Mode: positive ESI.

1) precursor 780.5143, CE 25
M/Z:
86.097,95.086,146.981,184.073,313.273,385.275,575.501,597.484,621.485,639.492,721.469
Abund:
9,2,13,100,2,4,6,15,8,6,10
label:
C5H12N+,-,-,C5H15NO4P+,-,-,-,-,C34H70O7P+ (C9H5NO2 lost),C41H68O3P+ (C2H7NO6 lost),C40H68NO8P+•
Best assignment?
Composition C43H75NO9P+; not identified further. Class: Glycerophospholipids. This scan alone may not settle the call. RT 6.0 min.

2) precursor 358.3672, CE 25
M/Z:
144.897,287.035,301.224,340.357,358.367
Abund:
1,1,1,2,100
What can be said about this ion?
Composition C22H48NO2+; not identified further. RT 6.0 min.

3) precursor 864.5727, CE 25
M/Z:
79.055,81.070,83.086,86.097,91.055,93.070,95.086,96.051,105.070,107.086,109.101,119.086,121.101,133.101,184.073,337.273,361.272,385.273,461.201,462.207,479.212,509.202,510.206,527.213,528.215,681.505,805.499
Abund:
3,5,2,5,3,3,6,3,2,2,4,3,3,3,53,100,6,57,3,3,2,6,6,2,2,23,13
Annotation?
Fragments with one fitting formula: 95.086 C7H11+, 86.097 C5H12N+. Formula: undetermined. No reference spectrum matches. RT 6.0 min.

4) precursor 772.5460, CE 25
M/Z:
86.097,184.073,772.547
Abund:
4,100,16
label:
C5H12N+,C5H15NO4P+,C42H79NO9P+ (precursor)
Best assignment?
Likely the lipid PC 34:3;O (C42H78NO9P, [M+H]+). RT 6.0 min.

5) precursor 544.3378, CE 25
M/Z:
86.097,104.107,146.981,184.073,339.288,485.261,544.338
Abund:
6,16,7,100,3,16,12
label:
C5H12N+,C5H14NO+,-,C5H15NO4P+,-,-,C28H51NO7P+ (precursor)
What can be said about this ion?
Likely the lipid LPC 20:4 (C28H50NO7P, [M+H]+). RT 6.0 min.

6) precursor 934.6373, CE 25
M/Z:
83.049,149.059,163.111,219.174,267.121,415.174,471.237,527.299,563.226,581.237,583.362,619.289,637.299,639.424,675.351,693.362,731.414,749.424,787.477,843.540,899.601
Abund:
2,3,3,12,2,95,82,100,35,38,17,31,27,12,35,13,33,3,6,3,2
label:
-,-,-,-,-,-,C27H35O7+,C31H43O7+,-,C32H37O10+,C35H51O7+,-,C36H45O10+,C39H59O7+,-,C40H53O10+,-,-,-,-,-
Identity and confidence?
Tentatively CC(C)(C)c1cc(CCC(=O)OCC(CO)(COC(=O)CCc2cc(C(C)(C)C)c(O)c(C(C)(C)C)c2)COC(=O)CCc2cc(C(C)(C)C)c(O)c(C(C)(C)C)c2)cc(C(C)(C)C)c1O (C56H84O10, [M+NH4]+). RT 6.0 min.
Ranked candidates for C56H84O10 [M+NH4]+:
CC(C)(C)c1cc(CCC(=O)OCC(CO)(COC(=O)CCc2cc(C(C)(C)C)c(O)c(C(C)(C)C)c2)COC(=O)CCc2cc(C(C)(C)C)c(O)c(C(C)(C)C)c2)cc(C(C)(C)C)c1O 0.70
not listed 0.30

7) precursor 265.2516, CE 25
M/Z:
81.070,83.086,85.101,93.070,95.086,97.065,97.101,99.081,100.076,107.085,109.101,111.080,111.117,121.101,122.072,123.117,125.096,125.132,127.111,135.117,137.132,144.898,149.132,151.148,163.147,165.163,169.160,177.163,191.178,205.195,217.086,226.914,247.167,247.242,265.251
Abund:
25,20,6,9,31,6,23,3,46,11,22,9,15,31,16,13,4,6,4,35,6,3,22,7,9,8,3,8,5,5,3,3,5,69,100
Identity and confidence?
Neutral losses: H2O to 247.242. Fragments with one fitting formula: 149.132 C11H17+, 135.117 C10H15+, 125.132 C9H17+, 123.117 C9H15+, 121.101 C9H13+, 111.117 C8H15+, 109.101 C8H13+, 107.085 C8H11+, 97.101 C7H13+, 97.065 C6H9O+, 95.086 C7H11+, 93.070 C7H9+, 85.101 C6H13+, 83.086 C6H11+, 81.070 C6H9+. Formula: undetermined. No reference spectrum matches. RT 6.0 min.

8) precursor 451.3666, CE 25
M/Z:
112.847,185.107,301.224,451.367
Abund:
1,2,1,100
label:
-,C12H13N2+,-,C30H47N2O+ (precursor)
Which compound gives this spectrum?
Tentative composition C30H47N2O+. Class: Benzene and substituted derivatives. RT 6.0 min.
Ranked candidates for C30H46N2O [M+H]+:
N-[4-(pyridin-4-ylmethyl)phenyl]octadecanamide, CCCCCCCCCCCCCCCCCC(=O)Nc1ccc(Cc2ccncc2)cc1 0.14
N-(4-anilinophenyl)octadecanamide, CCCCCCCCCCCCCCCCCC(=O)Nc1ccc(Nc2ccccc2)cc1 0.04
not listed 0.82

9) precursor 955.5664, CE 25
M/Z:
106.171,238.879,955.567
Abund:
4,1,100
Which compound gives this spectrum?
Tentative composition C56H84KO10+. Another ion of the same compound would help confirm this. RT 6.0 min.

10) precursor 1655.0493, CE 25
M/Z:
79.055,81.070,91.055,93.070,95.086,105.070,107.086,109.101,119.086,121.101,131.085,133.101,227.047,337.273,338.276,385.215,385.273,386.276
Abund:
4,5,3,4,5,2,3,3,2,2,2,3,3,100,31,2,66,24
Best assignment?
Tentative composition C92H154NO20P2+. Another ion of the same compound would help confirm this. RT 6.0 min.

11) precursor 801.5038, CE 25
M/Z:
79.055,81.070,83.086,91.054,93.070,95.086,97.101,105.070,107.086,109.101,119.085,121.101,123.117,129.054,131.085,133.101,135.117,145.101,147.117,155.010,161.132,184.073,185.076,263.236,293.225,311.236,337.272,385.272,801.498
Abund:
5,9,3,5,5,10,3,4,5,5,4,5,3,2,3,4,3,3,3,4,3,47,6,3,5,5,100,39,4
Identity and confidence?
Fragments with one fitting formula: 95.086 C7H11+, 93.070 C7H9+, 81.070 C6H9+. Formula: undetermined. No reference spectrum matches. RT 6.0 min.

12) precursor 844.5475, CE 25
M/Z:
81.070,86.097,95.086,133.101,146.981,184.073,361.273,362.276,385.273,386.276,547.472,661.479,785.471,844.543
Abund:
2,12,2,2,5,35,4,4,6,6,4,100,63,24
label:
-,C5H12N+,-,-,C2H5NaO4P+,-,-,-,-,-,-,-,C43H71NaO9P+ (C3H9N lost),C46H80NNaO9P+ (precursor)
Best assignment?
Likely the lipid PC 38:6;O (C46H80NO9P, [M+Na]+). RT 6.0 min.

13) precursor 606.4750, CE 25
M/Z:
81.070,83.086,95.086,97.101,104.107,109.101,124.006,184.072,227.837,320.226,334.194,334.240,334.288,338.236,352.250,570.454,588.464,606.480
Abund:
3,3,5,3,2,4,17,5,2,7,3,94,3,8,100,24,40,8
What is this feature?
C33H68NO6S+; most likely C33H67NO6S as [M+H]+. No structure assigned. RT 6.0 min.

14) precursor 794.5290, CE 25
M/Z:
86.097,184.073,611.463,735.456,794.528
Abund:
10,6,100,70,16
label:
C5H12N+,-,-,C39H69NaO9P+ (C3H9N lost),C42H78NNaO9P+ (precursor)
What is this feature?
C42H78NNaO9P+; most likely C42H78NO9P as [M+Na]+. No structure assigned. RT 6.0 min.

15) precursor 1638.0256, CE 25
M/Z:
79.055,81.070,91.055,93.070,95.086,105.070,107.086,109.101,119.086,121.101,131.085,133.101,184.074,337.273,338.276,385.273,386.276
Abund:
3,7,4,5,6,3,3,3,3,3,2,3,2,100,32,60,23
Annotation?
Tentative composition C92H151O20P2+. Another ion of the same compound would help confirm this. RT 6.0 min.

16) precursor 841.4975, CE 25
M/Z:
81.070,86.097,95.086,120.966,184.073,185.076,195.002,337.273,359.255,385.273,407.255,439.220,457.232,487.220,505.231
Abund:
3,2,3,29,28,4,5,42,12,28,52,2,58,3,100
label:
-,-,-,-,C9H12O4+•,-,C3H9NaO6P+,C19H38NaO3+,C21H36NaO3+,-,-,-,-,-,C25H39NaO7P+
Which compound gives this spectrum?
Tentative composition C46H75NaO10P+. RT 6.0 min.

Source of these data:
Instrument: Thermo Q Exactive Plus Orbitrap
Study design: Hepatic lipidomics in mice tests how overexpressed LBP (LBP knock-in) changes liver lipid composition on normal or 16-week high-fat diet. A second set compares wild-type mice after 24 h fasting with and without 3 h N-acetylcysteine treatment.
This injection: method: positive mode, reversed phase C18; run type: pooled QC; material: Liver; chromatography: Reversed phase; ACQUITY UPLC CSH C18 (100 x 2.1mm,1.7um)
Study: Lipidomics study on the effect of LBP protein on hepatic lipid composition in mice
